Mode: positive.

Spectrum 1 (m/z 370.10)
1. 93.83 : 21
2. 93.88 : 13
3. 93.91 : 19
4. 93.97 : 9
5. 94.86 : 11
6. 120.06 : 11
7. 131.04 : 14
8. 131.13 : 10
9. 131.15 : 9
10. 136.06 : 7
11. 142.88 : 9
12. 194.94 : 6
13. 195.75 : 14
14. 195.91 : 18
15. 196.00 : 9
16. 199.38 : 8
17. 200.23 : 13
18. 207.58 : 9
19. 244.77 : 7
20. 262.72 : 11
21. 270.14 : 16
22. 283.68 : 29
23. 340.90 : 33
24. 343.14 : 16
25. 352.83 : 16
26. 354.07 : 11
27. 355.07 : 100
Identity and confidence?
Best ion formula, uncertain: C12H20NO12+. This ion alone may not settle the call. Observed at 1.3 min.

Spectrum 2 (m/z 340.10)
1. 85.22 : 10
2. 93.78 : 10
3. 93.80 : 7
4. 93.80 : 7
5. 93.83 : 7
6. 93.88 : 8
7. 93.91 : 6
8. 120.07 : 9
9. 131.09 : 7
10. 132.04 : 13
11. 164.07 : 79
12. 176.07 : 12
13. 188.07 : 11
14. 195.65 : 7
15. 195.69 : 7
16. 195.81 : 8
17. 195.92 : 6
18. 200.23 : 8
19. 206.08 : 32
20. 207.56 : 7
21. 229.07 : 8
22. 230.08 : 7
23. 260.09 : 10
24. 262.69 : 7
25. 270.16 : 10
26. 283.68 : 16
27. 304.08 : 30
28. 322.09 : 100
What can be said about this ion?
C15H18NO8+; most likely C15H17NO8 as [M+H]+. No structure assigned. A better scan would help confirm this. Observed at 4.4 min.

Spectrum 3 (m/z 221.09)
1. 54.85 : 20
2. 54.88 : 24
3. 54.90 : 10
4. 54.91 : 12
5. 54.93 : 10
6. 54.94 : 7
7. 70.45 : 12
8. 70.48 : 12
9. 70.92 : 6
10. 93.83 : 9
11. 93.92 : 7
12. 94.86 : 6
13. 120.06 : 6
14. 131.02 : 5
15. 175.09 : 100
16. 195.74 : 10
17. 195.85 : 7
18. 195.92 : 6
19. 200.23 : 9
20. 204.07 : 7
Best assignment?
Best ion formula, uncertain: C11H13N2O3+. This ion alone may not settle the call. Observed at 4.9 min.

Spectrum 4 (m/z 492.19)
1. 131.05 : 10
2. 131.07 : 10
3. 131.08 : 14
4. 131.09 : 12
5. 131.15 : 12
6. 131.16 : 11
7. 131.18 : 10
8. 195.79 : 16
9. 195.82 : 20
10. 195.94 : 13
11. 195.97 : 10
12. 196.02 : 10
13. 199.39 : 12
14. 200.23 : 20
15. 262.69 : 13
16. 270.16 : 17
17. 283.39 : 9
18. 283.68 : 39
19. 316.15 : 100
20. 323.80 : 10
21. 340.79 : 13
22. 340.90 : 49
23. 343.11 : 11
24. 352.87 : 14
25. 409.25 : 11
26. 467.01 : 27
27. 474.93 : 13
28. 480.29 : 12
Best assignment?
Best ion formula, uncertain: C24H30NO10+. This ion alone may not settle the call. Observed at 5.6 min.

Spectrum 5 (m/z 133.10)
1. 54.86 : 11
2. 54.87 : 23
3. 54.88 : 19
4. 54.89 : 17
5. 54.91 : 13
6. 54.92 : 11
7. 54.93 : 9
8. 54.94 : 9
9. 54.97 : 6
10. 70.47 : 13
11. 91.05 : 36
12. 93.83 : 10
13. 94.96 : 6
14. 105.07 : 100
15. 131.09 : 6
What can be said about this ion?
Best ion formula, uncertain: C10H13+. May be an in-source fragment. Observed at 5.8 min.

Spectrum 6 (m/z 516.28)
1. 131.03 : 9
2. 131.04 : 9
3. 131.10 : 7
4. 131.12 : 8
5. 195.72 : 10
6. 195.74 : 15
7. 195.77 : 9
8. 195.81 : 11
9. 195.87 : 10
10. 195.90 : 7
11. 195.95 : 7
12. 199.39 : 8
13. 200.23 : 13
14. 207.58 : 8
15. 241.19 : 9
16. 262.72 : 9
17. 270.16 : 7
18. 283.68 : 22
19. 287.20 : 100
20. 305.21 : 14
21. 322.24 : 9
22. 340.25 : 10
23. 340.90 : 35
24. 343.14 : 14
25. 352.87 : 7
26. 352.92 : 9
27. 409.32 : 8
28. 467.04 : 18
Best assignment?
Best ion formula, uncertain: C25H42NO10+. A better scan would help confirm this. Observed at 5.9 min.

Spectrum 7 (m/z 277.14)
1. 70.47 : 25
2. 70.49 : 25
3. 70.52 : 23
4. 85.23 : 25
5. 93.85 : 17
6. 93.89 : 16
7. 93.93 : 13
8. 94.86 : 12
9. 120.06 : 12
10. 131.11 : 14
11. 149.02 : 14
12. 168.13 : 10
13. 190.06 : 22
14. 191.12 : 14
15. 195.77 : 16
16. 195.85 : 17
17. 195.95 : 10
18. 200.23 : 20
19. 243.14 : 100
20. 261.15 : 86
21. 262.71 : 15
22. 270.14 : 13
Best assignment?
Best ion formula, uncertain: C14H22NaO4+. This ion alone may not settle the call. Observed at 6.0 min.

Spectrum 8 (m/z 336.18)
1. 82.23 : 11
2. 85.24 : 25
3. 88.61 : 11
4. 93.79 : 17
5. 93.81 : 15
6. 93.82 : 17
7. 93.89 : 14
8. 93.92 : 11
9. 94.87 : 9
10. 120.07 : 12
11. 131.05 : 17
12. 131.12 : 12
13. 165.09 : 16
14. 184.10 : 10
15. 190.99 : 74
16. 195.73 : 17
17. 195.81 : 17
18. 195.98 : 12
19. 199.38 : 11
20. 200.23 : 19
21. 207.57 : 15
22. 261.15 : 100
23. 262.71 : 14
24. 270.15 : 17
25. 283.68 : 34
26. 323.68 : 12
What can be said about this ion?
Best ion formula, uncertain: C18H26NO5+. A better scan would help confirm this. Observed at 7.8 min.

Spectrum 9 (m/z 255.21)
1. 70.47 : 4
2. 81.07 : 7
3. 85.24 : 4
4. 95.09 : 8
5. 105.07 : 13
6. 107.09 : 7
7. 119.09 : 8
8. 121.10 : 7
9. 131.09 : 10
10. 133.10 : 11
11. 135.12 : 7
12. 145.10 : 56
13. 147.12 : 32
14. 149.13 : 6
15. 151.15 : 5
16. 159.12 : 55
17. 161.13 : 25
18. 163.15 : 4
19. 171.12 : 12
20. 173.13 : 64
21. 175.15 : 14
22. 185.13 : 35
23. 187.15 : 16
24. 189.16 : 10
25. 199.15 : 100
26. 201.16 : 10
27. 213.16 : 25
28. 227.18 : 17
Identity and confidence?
Ion formula C19H27+; adduct and structure open. A better scan would help confirm this. Observed at 8.8 min.

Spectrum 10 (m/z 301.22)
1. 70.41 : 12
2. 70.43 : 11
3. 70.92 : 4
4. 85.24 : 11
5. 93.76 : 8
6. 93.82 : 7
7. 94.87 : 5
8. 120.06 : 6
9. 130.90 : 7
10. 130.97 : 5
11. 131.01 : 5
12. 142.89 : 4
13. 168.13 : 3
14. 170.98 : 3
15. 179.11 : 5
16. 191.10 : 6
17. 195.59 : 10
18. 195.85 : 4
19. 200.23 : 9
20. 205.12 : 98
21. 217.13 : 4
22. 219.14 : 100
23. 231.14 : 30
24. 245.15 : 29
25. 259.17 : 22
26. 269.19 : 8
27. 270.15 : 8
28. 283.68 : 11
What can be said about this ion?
Ion formula C20H29O2+; adduct and structure open. A better scan would help confirm this. Observed at 9.9 min.

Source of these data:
Organism or sample type: Homo sapiens
Mass spectrometer: LTQ Orbitrap
Study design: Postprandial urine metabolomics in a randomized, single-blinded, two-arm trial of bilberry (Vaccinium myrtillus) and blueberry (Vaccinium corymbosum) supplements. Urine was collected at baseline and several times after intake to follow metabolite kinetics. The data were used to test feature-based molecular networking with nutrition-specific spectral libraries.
Material: urine
Time: 60 min
Method: positive ionization, DDA, LTQ Orbitrap
Treatment: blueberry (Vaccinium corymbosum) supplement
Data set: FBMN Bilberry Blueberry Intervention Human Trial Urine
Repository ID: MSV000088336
